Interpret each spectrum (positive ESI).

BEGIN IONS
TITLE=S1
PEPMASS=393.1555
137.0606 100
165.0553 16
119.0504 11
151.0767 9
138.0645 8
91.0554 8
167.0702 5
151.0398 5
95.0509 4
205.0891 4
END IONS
C20H25O8+; most likely C20H24O8 as [M+H]+. No structure assigned. Observed at 5.3 min.
Peak formulas, by exact mass: m/z 91.0554 C7H7+; m/z 119.0504 C8H7O+; m/z 137.0606 C8H9O2+; m/z 151.0398 C8H7O3+; m/z 151.0767 C9H11O2+; m/z 165.0553 C9H9O3+

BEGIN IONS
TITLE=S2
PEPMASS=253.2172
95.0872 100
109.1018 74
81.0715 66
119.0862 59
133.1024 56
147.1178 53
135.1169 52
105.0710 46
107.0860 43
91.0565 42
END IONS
Ion formula C16H29O2+; adduct and structure open. Observed at 5.3 min.
Peak formulas, by exact mass: m/z 105.0710 C8H9+ loss of C8H20O2; m/z 107.0860 C8H11+ loss of C8H18O2; m/z 109.1018 C8H13+ loss of C8H16O2; m/z 119.0862 C9H11+ loss of C7H18O2; m/z 133.1024 C10H13+ loss of C6H16O2; m/z 135.1169 C10H15+ loss of C6H14O2

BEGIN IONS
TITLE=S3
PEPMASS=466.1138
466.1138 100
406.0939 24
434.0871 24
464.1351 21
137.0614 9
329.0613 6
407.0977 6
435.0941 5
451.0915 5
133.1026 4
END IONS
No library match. Formula: undetermined. Precursor loses C2H4O2 to 406.0939. Small ions: 137.0614 C8H9O2+, 133.1026 C10H13+. Observed at 5.4 min.

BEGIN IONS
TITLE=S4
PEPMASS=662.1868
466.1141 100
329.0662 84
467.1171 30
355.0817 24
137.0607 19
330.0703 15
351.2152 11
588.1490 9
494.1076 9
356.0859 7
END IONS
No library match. Formula candidates: C32H33NNaO13+ (94% of fragment height). Observed at 5.4 min.

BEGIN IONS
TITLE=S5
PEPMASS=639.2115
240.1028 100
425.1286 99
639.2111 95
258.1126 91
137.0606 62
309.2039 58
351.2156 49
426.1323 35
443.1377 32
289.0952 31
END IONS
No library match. Formula: undetermined. Observed at 5.4 min.

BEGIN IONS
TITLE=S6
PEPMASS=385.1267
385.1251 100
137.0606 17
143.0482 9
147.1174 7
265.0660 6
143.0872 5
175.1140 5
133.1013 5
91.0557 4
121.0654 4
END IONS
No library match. Formula: undetermined. Small ions: 147.1174 C11H15+, 143.0872 C11H11+, 133.1013 C10H13+. Observed at 5.5 min.

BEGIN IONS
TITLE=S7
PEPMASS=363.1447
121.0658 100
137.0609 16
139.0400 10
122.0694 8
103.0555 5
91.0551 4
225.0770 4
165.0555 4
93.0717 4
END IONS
[M+H]+ of C19H22O7; a weak lead is COC(=O)C1=COC(C)C(C=O)C1CC(=O)OCCc1ccc(O)cc1 or something close to it. Observed at 5.5 min.
Peak formulas, by exact mass: m/z 103.0555 C8H7+; m/z 121.0658 C8H9O+; m/z 137.0609 C8H9O2+; m/z 139.0400 C7H7O3+
Possible structures for C19H22O7 [M+H]+ (probability): Ligstroside-aglycone, CC=C1C(O)OC=C(C(=O)OC)C1CC(=O)OCCc1ccc(O)cc1 (0.30); COC(=O)C1=COC(C)C(C=O)C1CC(=O)OCCc1ccc(O)cc1 (0.09); COC(=O)CC1C(C(=O)OCCc2ccc(O)cc2)=COC(C)C1C=O (0.04); other (0.57)

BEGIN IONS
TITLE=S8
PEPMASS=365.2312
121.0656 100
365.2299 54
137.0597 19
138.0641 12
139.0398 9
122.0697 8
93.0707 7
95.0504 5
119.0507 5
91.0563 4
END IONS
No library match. Formula: undetermined. Small ions: 121.0656 C8H9O+, 95.0504 C6H7O+, 93.0707 C7H9+. Observed at 5.5 min.

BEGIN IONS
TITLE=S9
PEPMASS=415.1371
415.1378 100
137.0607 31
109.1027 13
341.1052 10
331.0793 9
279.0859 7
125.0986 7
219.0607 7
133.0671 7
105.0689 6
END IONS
Tentative composition C20H24NaO8+. Observed at 5.7 min.
Peak formulas, by exact mass: m/z 109.1027 C8H13+; m/z 137.0607 C8H9O2+; m/z 279.0859 C12H16NaO6+ loss of C8H8O2; m/z 331.0793 C15H16NaO7+ loss of C5H8O; m/z 341.1052 C19H17O6+ loss of CH7NaO2; m/z 415.1378 C20H24NaO8+ precursor

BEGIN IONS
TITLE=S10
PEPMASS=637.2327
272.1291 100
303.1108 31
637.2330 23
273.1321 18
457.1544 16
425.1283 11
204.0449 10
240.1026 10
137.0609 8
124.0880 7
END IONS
Tentative composition C30H36F3N4O6S+. Observed at 5.7 min.
Possible structures for C30H35F3N4O6S [M+H]+ (probability): CCOc1cncc(-c2cc(OC)c(CN3CCN(c4ccc(C(=O)NS(=O)(=O)CCC(F)(F)F)cc4)CC3)c(OC)c2)c1 (0.20); other (0.80)

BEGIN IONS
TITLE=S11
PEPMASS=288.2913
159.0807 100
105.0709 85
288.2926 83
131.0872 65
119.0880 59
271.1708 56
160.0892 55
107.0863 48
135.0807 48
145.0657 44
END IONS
Tentative composition C17H38NO2+. A better scan would help confirm this. Some main peaks are unassigned, so the spectrum may be mixed. Observed at 5.9 min.

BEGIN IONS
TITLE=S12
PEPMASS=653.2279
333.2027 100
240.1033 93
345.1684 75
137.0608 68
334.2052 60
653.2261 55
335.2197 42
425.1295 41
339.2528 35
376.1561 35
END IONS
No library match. Formula: undetermined. Observed at 5.9 min.

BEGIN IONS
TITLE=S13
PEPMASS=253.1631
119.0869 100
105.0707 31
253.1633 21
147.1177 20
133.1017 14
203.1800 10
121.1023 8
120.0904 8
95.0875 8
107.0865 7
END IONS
Tentative composition C15H25OS+. Observed at 6.1 min.
Peak formulas, by exact mass: m/z 105.0707 C8H9+ loss of C7H16OS; m/z 107.0865 C8H11+ loss of C7H14OS; m/z 119.0869 C9H11+ loss of C6H14OS; m/z 121.1023 C9H13+ loss of C6H12OS; m/z 133.1017 C10H13+ loss of C5H12OS; m/z 147.1177 C11H15+ loss of C4H10OS; m/z 203.1800 C15H23+ loss of H2OS; m/z 253.1633 C15H25OS+ precursor

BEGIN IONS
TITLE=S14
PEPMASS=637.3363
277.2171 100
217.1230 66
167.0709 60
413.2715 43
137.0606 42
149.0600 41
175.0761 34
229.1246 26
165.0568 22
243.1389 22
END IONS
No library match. Formula: undetermined. Observed at 6.5 min.

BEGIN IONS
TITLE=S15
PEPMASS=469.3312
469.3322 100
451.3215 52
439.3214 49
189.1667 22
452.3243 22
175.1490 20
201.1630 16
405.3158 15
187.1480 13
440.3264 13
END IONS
[M+H]+ of C30H44O4; a weak lead is 3-oxoglycyrrhetinic acid, CC1(C(=O)O)CCC2(C)CCC3(C)C(=CC(=O)C4C5(C)CCC(=O)C(C)(C)C5CCC43C)C2C1 or something close to it. Observed at 6.5 min.
Peak formulas, by exact mass: m/z 175.1490 C13H19+; m/z 405.3158 C29H41O+ loss of CH2O2 + H2O; m/z 439.3214 C29H43O3+ loss of CH2O; m/z 451.3215 C30H43O3+ loss of H2O; m/z 469.3322 C30H45O4+ precursor
Possible structures for C30H44O4 [M+H]+ (probability): 3-oxoglycyrrhetinic acid, CC1(C(=O)O)CCC2(C)CCC3(C)C(=CC(=O)C4C5(C)CCC(=O)C(C)(C)C5CCC43C)C2C1 (0.30); other (0.70)

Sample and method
Source given for the study: food metagenome
Instrument: maXis
Extract: ethanol
Material: food and beverage
Method: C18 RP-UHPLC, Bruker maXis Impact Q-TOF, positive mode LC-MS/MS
Dataset: Global Foodomics dataset 3500
